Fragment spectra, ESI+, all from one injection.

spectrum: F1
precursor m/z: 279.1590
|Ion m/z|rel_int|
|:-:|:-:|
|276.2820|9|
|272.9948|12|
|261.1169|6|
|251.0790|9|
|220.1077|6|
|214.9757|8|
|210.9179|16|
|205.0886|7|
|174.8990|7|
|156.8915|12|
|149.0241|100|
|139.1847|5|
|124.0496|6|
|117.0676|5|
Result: Composition C16H23O4+; not identified further. RT = 307 s

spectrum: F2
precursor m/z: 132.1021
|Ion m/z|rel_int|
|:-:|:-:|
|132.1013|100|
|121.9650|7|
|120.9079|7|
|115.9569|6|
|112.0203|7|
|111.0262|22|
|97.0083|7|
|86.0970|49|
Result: Composition C6H14NO2+; not identified further. A better scan would help confirm this. RT = 568 s

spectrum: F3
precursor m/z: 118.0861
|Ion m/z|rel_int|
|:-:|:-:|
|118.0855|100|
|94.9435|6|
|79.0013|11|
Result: Tentative composition C5H12NO2+. A better scan would help confirm this. RT = 462 s

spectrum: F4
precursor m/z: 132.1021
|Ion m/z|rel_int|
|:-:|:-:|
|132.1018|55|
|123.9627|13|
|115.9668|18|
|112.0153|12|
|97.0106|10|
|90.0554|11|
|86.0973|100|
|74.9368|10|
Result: Ion C6H14NO2+, likely [M+H]+ of C6H13NO2; structure open. Likely class: Carboxylic acids and derivatives. A better scan would help confirm this. RT = 570 s.
Annotated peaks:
  86.0973: C5H12N+ (CH2O2 lost)
  90.0554: C3H8NO2+ (C3H6 lost)
  132.1018: precursor
Structure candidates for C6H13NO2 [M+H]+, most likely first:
  Leucine, CC(C)CC(N)C(=O)O: 47%
  Isoleucine, CCC(C)C(N)C(=O)O: 6%
  not listed: 47%

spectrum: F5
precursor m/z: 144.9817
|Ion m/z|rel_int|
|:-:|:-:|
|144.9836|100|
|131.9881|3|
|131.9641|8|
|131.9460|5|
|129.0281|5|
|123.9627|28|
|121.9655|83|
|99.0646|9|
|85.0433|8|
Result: Likely inorganic or metal-containing ion. RT = 606 s

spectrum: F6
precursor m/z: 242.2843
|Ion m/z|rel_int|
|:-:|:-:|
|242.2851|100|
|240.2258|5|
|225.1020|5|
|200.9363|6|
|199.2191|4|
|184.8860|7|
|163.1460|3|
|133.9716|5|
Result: Tentative composition C16H36N+. RT = 664 s

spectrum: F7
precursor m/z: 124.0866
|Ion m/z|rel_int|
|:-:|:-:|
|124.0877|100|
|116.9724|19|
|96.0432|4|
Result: Tentative composition C6H10N3+. A better scan would help confirm this. RT = 499 s

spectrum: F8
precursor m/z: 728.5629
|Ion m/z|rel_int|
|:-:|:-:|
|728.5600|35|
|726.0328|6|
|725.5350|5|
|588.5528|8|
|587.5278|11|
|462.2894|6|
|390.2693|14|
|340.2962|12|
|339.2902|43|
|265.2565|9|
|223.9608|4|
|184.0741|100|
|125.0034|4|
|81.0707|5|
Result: Tentative composition C41H79NO7P+. RT = 616 s.
Annotated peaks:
  81.0707: C6H9+
  339.2902: C21H39O3+
  728.5600: precursor

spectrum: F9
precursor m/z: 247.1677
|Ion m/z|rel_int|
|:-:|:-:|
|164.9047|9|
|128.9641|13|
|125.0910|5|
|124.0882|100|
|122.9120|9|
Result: Tentative composition C12H19N6+. A better scan would help confirm this. RT = 597 s

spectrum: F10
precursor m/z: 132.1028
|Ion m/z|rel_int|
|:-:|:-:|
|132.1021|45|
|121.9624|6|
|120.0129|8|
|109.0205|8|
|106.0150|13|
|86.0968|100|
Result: Tentative composition C6H14NO2+. A better scan would help confirm this. RT = 471 s.
Annotated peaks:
  86.0968: C5H12N+ (CH2O2 lost)
  132.1021: precursor
Structure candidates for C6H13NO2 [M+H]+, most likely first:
  Leucine, CC(C)CC(N)C(=O)O: 33%
  Isoleucine, CCC(C)C(N)C(=O)O: 5%
  not listed: 62%

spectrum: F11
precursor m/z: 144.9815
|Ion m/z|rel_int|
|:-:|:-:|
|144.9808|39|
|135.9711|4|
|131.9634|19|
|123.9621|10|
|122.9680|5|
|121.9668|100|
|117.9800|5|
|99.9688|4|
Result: Likely inorganic or metal-containing ion. RT = 605 s

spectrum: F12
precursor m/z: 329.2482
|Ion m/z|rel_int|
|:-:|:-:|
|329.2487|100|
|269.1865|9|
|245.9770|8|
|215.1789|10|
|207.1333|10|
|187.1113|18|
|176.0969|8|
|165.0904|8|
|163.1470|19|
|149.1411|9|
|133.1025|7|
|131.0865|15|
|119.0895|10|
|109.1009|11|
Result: Tentative composition C22H33O2+. RT = 408 s

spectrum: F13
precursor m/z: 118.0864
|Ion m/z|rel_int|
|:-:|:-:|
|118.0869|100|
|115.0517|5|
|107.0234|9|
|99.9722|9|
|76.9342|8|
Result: Composition C5H12NO2+; not identified further. RT = 492 s

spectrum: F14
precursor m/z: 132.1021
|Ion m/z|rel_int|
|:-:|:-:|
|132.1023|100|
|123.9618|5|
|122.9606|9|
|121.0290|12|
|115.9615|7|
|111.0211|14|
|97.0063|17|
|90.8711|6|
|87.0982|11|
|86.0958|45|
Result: Composition C6H14NO2+; not identified further. A better scan would help confirm this. RT = 403 s

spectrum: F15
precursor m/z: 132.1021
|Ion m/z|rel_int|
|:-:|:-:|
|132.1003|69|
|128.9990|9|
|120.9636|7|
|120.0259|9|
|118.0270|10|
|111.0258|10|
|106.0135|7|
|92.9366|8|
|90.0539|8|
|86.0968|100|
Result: Ion C6H14NO2+, likely [M+H]+ of C6H13NO2; structure open. Likely class: Carboxylic acids and derivatives. A better scan would help confirm this. RT = 502 s.
Annotated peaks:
  86.0968: C5H12N+ (CH2O2 lost)
  90.0539: C3H8NO2+ (C3H6 lost)
  132.1003: precursor
Structure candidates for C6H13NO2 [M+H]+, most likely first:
  Leucine, CC(C)CC(N)C(=O)O: 16%
  Isoleucine, CCC(C)C(N)C(=O)O: 3%
  not listed: 81%

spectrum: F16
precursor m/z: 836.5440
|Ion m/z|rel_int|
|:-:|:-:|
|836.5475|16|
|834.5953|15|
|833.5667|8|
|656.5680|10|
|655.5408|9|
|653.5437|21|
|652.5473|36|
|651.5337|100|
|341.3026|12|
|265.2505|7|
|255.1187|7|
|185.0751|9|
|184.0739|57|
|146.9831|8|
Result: Probably PS 40:6, C46H78NO10P, as [M+H]+. RT = 575 s.
Annotated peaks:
  146.9831: C4H4O4P+
  265.2505: C18H33O+
  341.3026: C21H41O3+
  652.5473: C39H74NO6+ (C7H5O4P lost)
  836.5475: precursor

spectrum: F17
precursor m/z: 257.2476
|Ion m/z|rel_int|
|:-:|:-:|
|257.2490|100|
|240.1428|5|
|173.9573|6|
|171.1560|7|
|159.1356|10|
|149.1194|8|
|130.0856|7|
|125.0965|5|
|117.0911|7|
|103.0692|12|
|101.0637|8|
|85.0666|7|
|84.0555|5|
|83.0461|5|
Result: Not annotated. RT = 461 s

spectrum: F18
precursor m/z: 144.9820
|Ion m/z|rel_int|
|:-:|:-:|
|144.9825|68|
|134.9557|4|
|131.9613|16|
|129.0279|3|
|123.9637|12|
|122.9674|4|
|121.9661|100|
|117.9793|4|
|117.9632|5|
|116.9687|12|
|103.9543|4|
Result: Likely inorganic or metal-containing ion. RT = 672 s

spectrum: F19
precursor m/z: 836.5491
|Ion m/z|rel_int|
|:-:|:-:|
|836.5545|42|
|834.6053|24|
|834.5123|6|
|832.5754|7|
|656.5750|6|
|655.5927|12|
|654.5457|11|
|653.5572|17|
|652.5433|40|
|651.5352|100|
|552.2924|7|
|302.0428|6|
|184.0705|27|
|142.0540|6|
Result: Ion C46H79NO10P+, likely [M+H]+ of C46H78NO10P; structure open. Likely class: Glycerophospholipids. A better scan would help confirm this. RT = 574 s.
Annotated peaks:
  552.2924: C25H47NO10P+
  652.5433: C39H75NO4P+ (C7H4O6 lost)
  655.5927: C43H77NO3+•

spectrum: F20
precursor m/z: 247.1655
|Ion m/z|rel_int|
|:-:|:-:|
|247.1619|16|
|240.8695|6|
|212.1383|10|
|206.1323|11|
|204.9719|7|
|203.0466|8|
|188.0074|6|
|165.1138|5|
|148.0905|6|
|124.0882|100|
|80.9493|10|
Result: Tentative composition C11H23N2O4+. RT = 532 s

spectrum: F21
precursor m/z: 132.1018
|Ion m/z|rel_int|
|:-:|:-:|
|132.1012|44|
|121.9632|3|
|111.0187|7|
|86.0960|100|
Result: [M+H]+ of C6H13NO2; a weak lead is Leucine, CC(C)CC(N)C(=O)O or something close to it. Likely class: Carboxylic acids and derivatives. RT = 601 s.
Annotated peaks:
  86.0960: C5H12N+ (CH2O2 lost)
  132.1012: precursor
Structure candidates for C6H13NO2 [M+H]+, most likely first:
  Leucine, CC(C)CC(N)C(=O)O: 54%
  Isoleucine, CCC(C)C(N)C(=O)O: 6%
  not listed: 40%

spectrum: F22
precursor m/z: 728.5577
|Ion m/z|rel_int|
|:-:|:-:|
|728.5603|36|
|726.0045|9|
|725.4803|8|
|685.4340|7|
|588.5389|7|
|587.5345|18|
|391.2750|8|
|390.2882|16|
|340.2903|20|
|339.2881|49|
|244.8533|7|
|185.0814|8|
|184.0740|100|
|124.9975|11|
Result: Tentative composition C41H79NO7P+. RT = 617 s.
Annotated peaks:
  185.0814: C9H13O4+
  339.2881: C21H39O3+
  587.5345: C39H71O3+ (C2H8NO4P lost)
  728.5603: precursor

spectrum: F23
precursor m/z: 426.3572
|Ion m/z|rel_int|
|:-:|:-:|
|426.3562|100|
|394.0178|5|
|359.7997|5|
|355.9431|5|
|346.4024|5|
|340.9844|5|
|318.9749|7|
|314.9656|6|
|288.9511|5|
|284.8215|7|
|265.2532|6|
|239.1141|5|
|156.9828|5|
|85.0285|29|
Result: Tentative composition C25H48NO4+. RT = 300 s

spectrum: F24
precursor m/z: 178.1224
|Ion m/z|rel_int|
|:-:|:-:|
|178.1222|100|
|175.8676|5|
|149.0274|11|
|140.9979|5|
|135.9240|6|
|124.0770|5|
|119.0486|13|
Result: Tentative composition C11H16NO+. RT = 480 s

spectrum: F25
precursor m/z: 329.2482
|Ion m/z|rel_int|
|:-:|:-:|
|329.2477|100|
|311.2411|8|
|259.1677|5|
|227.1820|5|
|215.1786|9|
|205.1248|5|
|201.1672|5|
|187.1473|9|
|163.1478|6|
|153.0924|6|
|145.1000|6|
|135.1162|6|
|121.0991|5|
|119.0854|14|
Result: Composition C22H33O2+; not identified further. RT = 411 s

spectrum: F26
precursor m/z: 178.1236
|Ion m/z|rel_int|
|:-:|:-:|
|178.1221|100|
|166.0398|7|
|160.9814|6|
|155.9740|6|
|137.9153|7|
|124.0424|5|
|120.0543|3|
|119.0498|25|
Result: Tentative composition C11H16NO+. A better scan would help confirm this. RT = 481 s

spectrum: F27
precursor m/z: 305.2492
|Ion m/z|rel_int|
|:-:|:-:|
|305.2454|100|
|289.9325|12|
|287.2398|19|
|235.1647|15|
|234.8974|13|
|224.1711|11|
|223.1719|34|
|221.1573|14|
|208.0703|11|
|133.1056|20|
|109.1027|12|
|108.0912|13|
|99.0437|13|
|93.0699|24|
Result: Composition C20H33O2+; not identified further. A better scan would help confirm this. RT = 416 s

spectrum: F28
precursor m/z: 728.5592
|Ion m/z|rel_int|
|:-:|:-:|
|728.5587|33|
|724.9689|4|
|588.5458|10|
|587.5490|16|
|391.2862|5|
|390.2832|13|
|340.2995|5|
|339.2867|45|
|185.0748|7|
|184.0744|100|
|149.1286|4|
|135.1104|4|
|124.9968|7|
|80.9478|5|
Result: Tentative composition C41H79NO7P+. Likely class: Glycerophospholipids. RT = 611 s.
Annotated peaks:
  184.0744: C12H10NO+
  339.2867: C21H39O3+
  340.2995: C24H38N+
  587.5490: C36H76O3P+ (C5H3NO4 lost)
  588.5458: C35H75NO3P+ (C6H4O4 lost)
  728.5587: precursor

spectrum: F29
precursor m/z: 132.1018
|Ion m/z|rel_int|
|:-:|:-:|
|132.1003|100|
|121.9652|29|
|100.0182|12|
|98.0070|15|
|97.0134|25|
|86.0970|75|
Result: Ion C6H14NO2+, likely [M+H]+ of C6H13NO2; structure open. RT = 396 s

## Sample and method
Sample origin: Mus musculus
Mass spectrometer: Bruker impact HD (Q-TOF)
Study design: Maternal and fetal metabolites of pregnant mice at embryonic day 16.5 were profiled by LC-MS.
Sample metadata: time: embryonic day 16.5
Project: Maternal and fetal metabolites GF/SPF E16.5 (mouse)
Keywords: Fetomaternal, Germ-Free, Pregnancy, Microbiome
